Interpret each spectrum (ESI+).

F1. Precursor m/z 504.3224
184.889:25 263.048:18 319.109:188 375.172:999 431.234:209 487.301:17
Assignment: Ion C29H47NO4P+, likely [M+NH4]+ of C29H43O4P; structure open. (p = 0.74). Elutes at 12.1 min.
Annotated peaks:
  431.234 C25H36O4P+ loss of C4H11N
  375.172 C21H28O4P+
  319.109 C17H20O4P+
Chance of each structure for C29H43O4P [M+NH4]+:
  CC(C)(C)c1cc2c(c(C(C)(C)C)c1)OP(=O)(O)Oc1c(cc(C(C)(C)C)cc1C(C)(C)C)C2: 0.37
  none of these: 0.63

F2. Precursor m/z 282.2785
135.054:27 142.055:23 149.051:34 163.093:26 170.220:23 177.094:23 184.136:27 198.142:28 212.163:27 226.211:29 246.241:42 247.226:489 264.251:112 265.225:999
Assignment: Composition C18H36NO+; not identified further. A better scan would help confirm this. Some main peaks are unassigned, so the spectrum may be mixed. Elutes at 12.1 min.

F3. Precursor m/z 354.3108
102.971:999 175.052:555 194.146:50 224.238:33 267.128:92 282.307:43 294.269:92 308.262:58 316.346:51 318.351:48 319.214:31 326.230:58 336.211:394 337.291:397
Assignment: Reads as siloxane background ion. A better scan would help confirm this. (p = 0.93). Elutes at 10.9 min.

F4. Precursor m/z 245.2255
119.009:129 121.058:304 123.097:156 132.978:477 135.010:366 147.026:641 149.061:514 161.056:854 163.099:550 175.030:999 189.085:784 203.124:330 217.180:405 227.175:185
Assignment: Composition C18H29+; not identified further. A better scan would help confirm this. Some main peaks are unassigned, so the spectrum may be mixed. Elutes at 11.8 min.

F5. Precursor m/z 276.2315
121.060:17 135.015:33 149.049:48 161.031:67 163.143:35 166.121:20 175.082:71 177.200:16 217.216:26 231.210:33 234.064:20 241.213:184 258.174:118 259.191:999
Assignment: Composition C18H30NO+; not identified further. A better scan would help confirm this. Elutes at 11.5 min.

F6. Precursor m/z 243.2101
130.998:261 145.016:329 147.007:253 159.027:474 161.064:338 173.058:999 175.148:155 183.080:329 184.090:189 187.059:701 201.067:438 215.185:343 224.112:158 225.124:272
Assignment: Composition C18H27+; not identified further. A better scan would help confirm this. Some main peaks are unassigned, so the spectrum may be mixed. Elutes at 11.9 min.

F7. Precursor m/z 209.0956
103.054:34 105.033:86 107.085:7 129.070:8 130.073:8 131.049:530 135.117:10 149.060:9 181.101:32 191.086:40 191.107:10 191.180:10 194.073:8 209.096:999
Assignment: [M+H]+ of C15H12O, probably Chalcone, O=C(C=Cc1ccccc1)c1ccccc1. Likely class: Linear 1,3-diarylpropanoids. (p = 0.88). Elutes at 11.6 min.
Annotated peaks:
  209.096 precursor
  191.086 C15H11+ loss of H2O
  181.101 C14H13+ loss of CO
  131.049 C9H7O+ loss of C6H6
  105.033 C7H5O+ benzoyl
  103.054 C8H7+
Chance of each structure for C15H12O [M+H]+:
  Chalcone, O=C(C=Cc1ccccc1)c1ccccc1: 0.88
  none of these: 0.12

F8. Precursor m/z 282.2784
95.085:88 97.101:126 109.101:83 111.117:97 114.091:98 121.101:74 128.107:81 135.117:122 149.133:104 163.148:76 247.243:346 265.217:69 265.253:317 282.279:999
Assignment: Tentatively the lipid FA 18:1 amide (C18H35NO, [M+H]+). (p = 0.61). Elutes at 10.9 min.
Annotated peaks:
  282.279 precursor
  265.253 C18H33O+ loss of NH3
  247.243 C18H31+ loss of H2O + NH3
  149.133 C11H17+
  135.117 C10H15+
  128.107 C7H14NO+
  121.101 C9H13+
  114.091 C6H12NO+
  111.117 C8H15+
  109.101 C8H13+
  97.101 C7H13+
  95.085 C7H11+

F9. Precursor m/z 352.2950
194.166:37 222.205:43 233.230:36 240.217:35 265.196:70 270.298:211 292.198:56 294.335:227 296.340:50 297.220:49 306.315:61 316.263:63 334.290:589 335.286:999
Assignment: Tentative composition C20H38N3O2+. A better scan would help confirm this. Some main peaks are unassigned, so the spectrum may be mixed. Elutes at 12.1 min.

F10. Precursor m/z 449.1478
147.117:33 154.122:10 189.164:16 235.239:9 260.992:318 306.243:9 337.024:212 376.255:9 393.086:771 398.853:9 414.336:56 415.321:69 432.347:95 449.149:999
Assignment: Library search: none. Formula candidates: C20H25N4O6S+ 0.42. Precursor loses C4H8 to 393.086. Elutes at 11.4 min.

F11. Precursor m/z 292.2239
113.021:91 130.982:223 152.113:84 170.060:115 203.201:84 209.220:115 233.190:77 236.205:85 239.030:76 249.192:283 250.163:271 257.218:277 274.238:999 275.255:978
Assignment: Tentative composition C16H31NNaO2+. This ion alone may not settle the call. Some main peaks are unassigned, so the spectrum may be mixed. Elutes at 11.6 min.

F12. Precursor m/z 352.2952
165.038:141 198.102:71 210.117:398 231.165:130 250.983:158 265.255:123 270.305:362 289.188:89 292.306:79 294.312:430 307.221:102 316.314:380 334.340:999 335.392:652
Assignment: Tentative composition C20H38N3O2+. A better scan would help confirm this. Some main peaks are unassigned, so the spectrum may be mixed. Elutes at 11.0 min.

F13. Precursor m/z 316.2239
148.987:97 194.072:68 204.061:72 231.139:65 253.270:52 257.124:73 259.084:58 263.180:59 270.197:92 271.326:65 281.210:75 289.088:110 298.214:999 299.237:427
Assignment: Tentative composition C18H31NNaO2+. This ion alone may not settle the call. (p = 0.69). Elutes at 11.1 min.
Annotated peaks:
  298.214 C18H29NNaO+ loss of H2O

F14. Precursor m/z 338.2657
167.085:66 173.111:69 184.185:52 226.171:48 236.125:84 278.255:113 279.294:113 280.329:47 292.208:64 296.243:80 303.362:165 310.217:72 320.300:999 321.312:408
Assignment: Tentative composition C18H37NNaO3+. This ion alone may not settle the call. Elutes at 10.9 min.

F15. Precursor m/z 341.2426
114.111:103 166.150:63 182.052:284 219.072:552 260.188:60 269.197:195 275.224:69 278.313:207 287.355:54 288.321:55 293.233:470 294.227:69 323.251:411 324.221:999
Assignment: Tentative composition C18H33N2O4+. Elutes at 11.4 min.

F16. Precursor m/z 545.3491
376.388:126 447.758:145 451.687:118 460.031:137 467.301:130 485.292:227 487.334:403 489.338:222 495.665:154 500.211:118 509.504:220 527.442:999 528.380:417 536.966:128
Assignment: Tentative composition C31H50N2O4P+. This ion alone may not settle the call. Elutes at 12.2 min.

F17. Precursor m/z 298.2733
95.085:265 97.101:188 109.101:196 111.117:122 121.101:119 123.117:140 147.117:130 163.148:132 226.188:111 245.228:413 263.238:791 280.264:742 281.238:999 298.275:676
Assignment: Composition C18H36NO2+; not identified further. (p = 0.97). Elutes at 12.0 min.
Annotated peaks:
  298.275 precursor
  280.264 C18H34NO+ loss of H2O
  263.238 C18H31O+ loss of H2O + NH3
  163.148 C12H19+
  147.117 C11H15+
  123.117 C9H15+
  121.101 C9H13+
  111.117 C8H15+
  109.101 C8H13+
  97.101 C7H13+
  95.085 C7H11+

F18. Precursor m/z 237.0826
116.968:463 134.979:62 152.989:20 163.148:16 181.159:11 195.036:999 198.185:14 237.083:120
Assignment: Probably not a sample metabolite as such: calcium adduct ion, CaC8H21O3S+. (p = 0.93). Elutes at 11.0 min.

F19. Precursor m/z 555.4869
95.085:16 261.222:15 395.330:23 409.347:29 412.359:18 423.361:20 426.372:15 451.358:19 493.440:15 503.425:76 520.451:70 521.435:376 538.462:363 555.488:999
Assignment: Tentative composition C36H63N2O2+. A better scan would help confirm this. Elutes at 11.5 min.

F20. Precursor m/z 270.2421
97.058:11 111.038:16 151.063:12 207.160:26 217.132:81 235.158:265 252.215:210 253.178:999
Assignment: Tentative composition C16H32NO2+. A better scan would help confirm this. Some main peaks are unassigned, so the spectrum may be mixed. Elutes at 11.8 min.

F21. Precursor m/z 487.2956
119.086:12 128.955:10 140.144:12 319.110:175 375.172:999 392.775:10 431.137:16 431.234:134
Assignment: Tentatively CC(C)(C)c1cc2c(c(C(C)(C)C)c1)OP(=O)(O)Oc1c(cc(C(C)(C)C)cc1C(C)(C)C)C2 (C29H43O4P, [M+H]+). Likely class: Organic phosphoric acids and derivatives. (p = 0.52). Elutes at 11.3 min.
Annotated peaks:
  431.234 C25H36O4P+ loss of C4H8
  375.172 C21H28O4P+
  319.110 C17H20O4P+
Chance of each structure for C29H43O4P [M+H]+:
  CC(C)(C)c1cc2c(c(C(C)(C)C)c1)OP(=O)(O)Oc1c(cc(C(C)(C)C)cc1C(C)(C)C)C2: 0.52
  CC(C)(C)c1ccc2c(C(C)(C)C)c1Cc1c(C(C)(C)C)ccc(c1C(C)(C)C)OP(=O)(O)O2: 0.04
  COP1(=O)Oc2c(cc(C(C)(C)C)cc2C(C)(C)C)-c2cc(C(C)(C)C)cc(C(C)(C)C)c2O1: 0.04
  CC(C)(C)c1cc2c(c(C(C)(C)C)c1)Cc1c(cc(C(C)(C)C)cc1C(C)(C)C)OP(=O)(O)O2: 0.04
  none of these: 0.36

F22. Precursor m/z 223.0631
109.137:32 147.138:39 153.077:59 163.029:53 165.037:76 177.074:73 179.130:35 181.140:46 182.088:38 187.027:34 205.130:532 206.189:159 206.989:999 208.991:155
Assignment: Reads as siloxane background ion. A better scan would help confirm this. (p = 0.93). Elutes at 11.4 min.

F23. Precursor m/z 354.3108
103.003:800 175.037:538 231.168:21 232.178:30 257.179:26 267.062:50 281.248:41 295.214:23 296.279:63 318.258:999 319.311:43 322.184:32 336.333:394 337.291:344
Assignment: Reads as siloxane background ion. A better scan would help confirm this. (p = 0.93). Elutes at 12.1 min.

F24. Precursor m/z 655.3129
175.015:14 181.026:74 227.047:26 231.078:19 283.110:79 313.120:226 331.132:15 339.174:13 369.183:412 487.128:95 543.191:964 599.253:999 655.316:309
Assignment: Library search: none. Formula candidates: C40H44N2NaO5+ 0.56. If right, neutral C40H44N2O5, [M+Na]+. Under C40H44N2NaO5+: fragments: 599.253 C36H36N2NaO5+, 543.191 C32H28N2NaO5+, 487.128 C28H20N2NaO5+, 313.120 C20H18NaO2+, 283.110 C19H16NaO+, 181.026 C10H6NaO2+. Precursor loses C4H8 to 599.253. Elutes at 12.0 min.

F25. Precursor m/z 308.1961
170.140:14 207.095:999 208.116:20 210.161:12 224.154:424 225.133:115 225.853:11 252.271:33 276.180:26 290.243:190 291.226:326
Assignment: Tentative composition C16H26N3O3+. A better scan would help confirm this. Some main peaks are unassigned, so the spectrum may be mixed. Elutes at 10.8 min.

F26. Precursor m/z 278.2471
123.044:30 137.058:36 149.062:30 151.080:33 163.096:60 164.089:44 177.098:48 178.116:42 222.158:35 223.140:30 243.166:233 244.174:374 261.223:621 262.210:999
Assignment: Tentative composition C18H32NO+. Some main peaks are unassigned, so the spectrum may be mixed. Elutes at 11.5 min.

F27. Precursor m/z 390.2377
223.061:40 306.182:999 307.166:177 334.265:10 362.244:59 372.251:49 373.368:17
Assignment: Ion C21H32N3O4+, likely [M+H]+ of C21H31N3O4; structure open. (p = 0.75). Elutes at 10.9 min.
Annotated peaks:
  362.244 C20H32N3O3+ loss of CO
  307.166 C16H23N2O4+ loss of C5H9N
  306.182 C16H24N3O3+ loss of C5H8O

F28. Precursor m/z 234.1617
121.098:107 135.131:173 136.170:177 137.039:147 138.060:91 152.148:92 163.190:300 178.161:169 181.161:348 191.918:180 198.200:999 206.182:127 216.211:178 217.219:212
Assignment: Tentative composition C12H25ClNO+. A better scan would help confirm this. Some main peaks are unassigned, so the spectrum may be mixed. Elutes at 11.2 min.

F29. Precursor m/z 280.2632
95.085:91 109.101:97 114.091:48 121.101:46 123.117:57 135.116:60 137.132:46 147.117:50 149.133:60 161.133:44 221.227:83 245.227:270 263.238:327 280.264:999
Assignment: Ion C18H34NO+, likely [M+H]+ of C18H33NO; structure open. (p = 0.86). Elutes at 11.3 min.
Annotated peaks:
  280.264 precursor
  263.238 C18H31O+ loss of NH3
  245.227 C18H29+ loss of H2O + NH3
  221.227 C16H29+ loss of C2H5NO
  149.133 C11H17+
  147.117 C11H15+
  137.132 C10H17+
  135.116 C10H15+
  123.117 C9H15+
  121.101 C9H13+
  114.091 C6H12NO+
  109.101 C8H13+
  95.085 C7H11+

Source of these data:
Source: Homo sapiens
Instrument: LTQ Orbitrap Velos
Method: lipidomics, positive mode
Time: 12 hours
Material: Calu-3 2B4 cells
Treatment: mock infection
Dataset: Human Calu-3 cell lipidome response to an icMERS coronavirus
